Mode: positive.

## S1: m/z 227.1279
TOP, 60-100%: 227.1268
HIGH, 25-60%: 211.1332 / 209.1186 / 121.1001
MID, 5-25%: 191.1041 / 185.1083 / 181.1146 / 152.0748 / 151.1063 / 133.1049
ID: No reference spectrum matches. Formula: undetermined. Small ions: 121.1001 C9H13+. tR 2.8 min.

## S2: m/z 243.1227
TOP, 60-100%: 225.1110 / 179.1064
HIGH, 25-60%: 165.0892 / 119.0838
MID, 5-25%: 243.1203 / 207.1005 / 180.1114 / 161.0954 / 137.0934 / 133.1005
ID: Likely formula C12H18O5 ([M+H]+, ion C12H19O5+). This scan alone may not settle the call. tR 2.8 min.
Candidates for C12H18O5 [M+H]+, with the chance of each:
- O=C(O)CCC12CCCCC1(O)OC(=O)CC2: 0.12
- O=C(O)CCC1(CCC(=O)O)CCCCC1=O: 0.06
- 3-[3-(2-carboxyethyl)-2-oxocyclohexyl]propanoic acid, O=C(O)CCC1CCCC(CCC(=O)O)C1=O: 0.03
- not listed: 0.79

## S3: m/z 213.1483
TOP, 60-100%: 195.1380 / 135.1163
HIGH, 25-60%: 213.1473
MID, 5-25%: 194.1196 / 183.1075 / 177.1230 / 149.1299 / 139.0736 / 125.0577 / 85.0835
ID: Likely formula C12H20O3 ([M+H]+, ion C12H21O3+). tR 2.8 min.
Candidates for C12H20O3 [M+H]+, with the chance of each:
- Dihydrojasmonic Acid, CCCCCC1C(=O)CCC1CC(=O)O: 0.25
- cucurbic acid, CCC=CCC1C(O)CCC1CC(=O)O: 0.06
- not listed: 0.69

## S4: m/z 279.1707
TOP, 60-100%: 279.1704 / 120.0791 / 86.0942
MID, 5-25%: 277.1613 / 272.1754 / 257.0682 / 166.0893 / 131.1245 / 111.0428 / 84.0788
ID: Best ion formula, uncertain: C15H23N2O3+. tR 2.8 min.

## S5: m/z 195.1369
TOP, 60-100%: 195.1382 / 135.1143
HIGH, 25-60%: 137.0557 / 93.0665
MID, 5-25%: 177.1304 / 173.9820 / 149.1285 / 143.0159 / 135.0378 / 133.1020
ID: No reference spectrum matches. Formula: undetermined. Losses from the precursor: C2H4O2 to 135.1143. tR 2.8 min.

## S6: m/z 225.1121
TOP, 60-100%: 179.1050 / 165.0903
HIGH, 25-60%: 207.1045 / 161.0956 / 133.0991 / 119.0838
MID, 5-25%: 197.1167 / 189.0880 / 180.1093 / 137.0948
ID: The ion is C12H17O4+. This scan alone may not settle the call. tR 2.8 min.

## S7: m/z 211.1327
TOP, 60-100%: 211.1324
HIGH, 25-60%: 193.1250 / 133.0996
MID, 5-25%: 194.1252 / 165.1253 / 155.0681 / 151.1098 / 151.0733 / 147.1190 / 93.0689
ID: The ion is C12H19O3+. This scan alone may not settle the call. tR 2.8 min.

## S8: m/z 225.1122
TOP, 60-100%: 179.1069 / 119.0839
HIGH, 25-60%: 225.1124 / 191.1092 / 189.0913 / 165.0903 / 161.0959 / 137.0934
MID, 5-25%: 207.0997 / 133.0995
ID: The ion is C12H17O4+. This scan alone may not settle the call. tR 2.8 min.

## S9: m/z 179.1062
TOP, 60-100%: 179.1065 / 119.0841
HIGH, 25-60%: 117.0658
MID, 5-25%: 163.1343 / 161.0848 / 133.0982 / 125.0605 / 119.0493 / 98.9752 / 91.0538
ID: Likely formula C11H14O2 ([M+H]+, ion C11H15O2+). tR 2.8 min.

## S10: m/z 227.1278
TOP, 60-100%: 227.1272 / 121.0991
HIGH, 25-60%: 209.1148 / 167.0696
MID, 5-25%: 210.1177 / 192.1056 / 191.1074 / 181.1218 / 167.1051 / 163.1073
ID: The ion is C12H19O4+. tR 2.8 min.

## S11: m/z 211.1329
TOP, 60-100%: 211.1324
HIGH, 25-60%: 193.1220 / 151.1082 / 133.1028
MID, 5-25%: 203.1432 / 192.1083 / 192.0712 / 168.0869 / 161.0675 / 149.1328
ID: The ion is C12H19O3+. Much of the strong signal is not assigned to this ion. tR 2.8 min.

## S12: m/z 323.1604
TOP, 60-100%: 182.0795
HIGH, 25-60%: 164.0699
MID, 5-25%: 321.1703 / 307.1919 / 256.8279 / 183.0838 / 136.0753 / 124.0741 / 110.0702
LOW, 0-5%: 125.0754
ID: Best ion formula, uncertain: C16H23N2O5+. This scan alone may not settle the call. tR 2.9 min.

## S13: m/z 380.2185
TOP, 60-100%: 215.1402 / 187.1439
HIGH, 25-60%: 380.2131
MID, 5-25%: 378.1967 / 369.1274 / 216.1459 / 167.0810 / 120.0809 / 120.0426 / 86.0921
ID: Best ion formula, uncertain: C19H30N3O5+. tR 2.9 min.
Candidates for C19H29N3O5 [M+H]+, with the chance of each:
- Thr-Ile-Phe, CCC(C)C(NC(=O)C(N)C(C)O)C(=O)NC(Cc1ccccc1)C(=O)O: 0.18
- Thr-Leu-Phe, CC(C)CC(NC(=O)C(N)C(C)O)C(=O)NC(Cc1ccccc1)C(=O)O: 0.07
- not listed: 0.75

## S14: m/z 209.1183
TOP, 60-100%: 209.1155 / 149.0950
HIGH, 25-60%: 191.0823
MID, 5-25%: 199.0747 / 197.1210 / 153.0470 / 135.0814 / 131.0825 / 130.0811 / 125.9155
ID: Best ion formula, uncertain: C12H17O3+. This scan alone may not settle the call. Much of the strong signal is not assigned to this ion. tR 2.9 min.

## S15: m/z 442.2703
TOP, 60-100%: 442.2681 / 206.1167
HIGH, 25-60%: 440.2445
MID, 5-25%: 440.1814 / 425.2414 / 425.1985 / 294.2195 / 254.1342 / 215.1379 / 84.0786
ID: Best ion formula, uncertain: C25H36N3O4+. tR 2.9 min.

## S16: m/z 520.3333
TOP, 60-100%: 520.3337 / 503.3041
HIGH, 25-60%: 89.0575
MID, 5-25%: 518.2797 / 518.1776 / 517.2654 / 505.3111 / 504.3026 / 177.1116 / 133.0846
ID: Likely undecaethylene glycol, OCCOCCOCCOCCOCCOCCOCCOCCOCCOCCOCCO (C22H46O12, [M+NH4]+). tR 2.9 min.
Candidates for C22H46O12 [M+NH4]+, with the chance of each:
- undecaethylene glycol, OCCOCCOCCOCCOCCOCCOCCOCCOCCOCCOCCO: 0.81
- not listed: 0.19

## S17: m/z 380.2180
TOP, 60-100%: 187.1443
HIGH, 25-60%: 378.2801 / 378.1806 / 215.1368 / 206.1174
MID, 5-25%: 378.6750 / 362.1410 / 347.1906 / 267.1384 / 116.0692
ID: Best ion formula, uncertain: C19H30N3O5+. tR 2.9 min.

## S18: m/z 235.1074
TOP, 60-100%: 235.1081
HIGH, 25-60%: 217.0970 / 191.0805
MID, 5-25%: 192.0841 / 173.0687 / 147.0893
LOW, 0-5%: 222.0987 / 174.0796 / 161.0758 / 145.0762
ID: Tentatively 4-(2-hydroxyethyl)-6,7-dimethyl-1H-quinoxaline-2,3-dione, Cc1cc2[nH]c(=O)c(=O)n(CCO)c2cc1C (C12H14N2O3, [M+H]+). This scan alone may not settle the call. tR 2.9 min.
Candidates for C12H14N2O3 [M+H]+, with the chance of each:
- 4-(2-hydroxyethyl)-6,7-dimethyl-1H-quinoxaline-2,3-dione, Cc1cc2[nH]c(=O)c(=O)n(CCO)c2cc1C: 0.51
- not listed: 0.49

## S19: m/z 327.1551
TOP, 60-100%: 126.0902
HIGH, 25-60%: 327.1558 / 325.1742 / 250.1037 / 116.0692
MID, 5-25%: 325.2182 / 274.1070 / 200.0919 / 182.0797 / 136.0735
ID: The ion is C15H23N2O6+. This scan alone may not settle the call. tR 3.0 min.

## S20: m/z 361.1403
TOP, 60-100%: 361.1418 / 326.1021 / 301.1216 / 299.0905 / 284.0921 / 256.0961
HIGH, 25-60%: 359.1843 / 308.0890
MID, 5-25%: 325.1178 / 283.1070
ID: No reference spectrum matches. Formula: undetermined. Losses from the precursor: H2O + NH3 to 326.1021, 2 H2O to 325.1178. tR 3.0 min.

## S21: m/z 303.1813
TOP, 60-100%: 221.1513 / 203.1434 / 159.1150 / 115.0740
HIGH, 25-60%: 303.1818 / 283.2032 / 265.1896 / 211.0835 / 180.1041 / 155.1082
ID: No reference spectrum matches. Formula: undetermined. tR 3.0 min.

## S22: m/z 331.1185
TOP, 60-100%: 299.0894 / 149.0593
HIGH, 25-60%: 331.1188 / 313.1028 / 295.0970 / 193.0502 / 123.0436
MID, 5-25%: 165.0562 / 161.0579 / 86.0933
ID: Likely formula C18H18O6 ([M+H]+, ion C18H19O6+). tR 3.0 min.

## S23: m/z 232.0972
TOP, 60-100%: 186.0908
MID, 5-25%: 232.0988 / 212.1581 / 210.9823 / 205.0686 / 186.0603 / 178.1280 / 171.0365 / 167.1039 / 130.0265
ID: Best ion formula, uncertain: C13H14NO3+. tR 3.0 min.

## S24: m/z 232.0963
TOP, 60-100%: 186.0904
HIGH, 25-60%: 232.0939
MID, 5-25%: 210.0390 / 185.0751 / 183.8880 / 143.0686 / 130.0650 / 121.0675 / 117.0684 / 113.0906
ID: Best ion formula, uncertain: C13H14NO3+. tR 3.0 min.

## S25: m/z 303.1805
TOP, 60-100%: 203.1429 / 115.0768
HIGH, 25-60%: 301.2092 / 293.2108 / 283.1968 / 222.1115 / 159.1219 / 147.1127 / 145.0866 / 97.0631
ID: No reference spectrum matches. Formula: undetermined. tR 3.0 min.

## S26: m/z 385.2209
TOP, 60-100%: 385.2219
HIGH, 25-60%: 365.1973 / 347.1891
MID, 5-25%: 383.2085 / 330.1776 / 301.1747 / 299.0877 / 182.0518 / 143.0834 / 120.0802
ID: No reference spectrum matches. Formula: undetermined. Small ions: 120.0802 C8H10N+. Often a marker: 120.0802 (phenylalanine immonium); isomers are possible. tR 3.1 min.

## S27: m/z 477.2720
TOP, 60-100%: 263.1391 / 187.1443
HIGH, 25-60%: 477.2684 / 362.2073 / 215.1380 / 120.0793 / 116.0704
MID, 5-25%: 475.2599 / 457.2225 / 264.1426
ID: Best ion formula, uncertain: C24H37N4O6+. tR 3.2 min.

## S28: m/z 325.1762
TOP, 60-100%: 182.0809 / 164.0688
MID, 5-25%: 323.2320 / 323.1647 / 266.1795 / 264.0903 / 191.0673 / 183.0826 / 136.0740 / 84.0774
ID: Best ion formula, uncertain: C16H25N2O5+. tR 3.2 min.

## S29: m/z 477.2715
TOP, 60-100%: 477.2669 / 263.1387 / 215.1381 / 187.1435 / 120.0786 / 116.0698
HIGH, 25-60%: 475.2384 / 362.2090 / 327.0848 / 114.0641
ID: Best ion formula, uncertain: C24H37N4O6+. tR 3.2 min.

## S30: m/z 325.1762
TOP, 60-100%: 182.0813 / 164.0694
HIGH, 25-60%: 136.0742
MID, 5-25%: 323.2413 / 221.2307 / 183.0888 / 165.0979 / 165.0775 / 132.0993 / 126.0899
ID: Best ion formula, uncertain: C16H25N2O5+. This scan alone may not settle the call. tR 3.2 min.

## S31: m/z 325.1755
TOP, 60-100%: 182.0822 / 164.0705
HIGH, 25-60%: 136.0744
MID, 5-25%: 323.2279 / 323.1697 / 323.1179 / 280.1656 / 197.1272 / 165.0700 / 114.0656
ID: Best ion formula, uncertain: C16H25N2O5+. tR 3.2 min.

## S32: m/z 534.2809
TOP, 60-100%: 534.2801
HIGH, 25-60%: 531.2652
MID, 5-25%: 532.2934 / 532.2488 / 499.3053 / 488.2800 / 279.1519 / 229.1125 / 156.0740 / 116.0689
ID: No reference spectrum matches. Formula: undetermined. tR 3.2 min.

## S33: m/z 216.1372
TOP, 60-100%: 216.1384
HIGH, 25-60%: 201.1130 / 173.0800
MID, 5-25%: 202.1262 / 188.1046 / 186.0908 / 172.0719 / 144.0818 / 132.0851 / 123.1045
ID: Best ion formula, uncertain: C14H18NO+. This scan alone may not settle the call. tR 3.3 min.

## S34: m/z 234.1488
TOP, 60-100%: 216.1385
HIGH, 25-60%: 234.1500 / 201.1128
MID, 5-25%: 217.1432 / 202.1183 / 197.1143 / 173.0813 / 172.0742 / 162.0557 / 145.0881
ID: The ion is C14H20NO2+. This scan alone may not settle the call. tR 3.3 min.

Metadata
Sample origin: Mus musculus
Mass spectrometer: maXis
Preparation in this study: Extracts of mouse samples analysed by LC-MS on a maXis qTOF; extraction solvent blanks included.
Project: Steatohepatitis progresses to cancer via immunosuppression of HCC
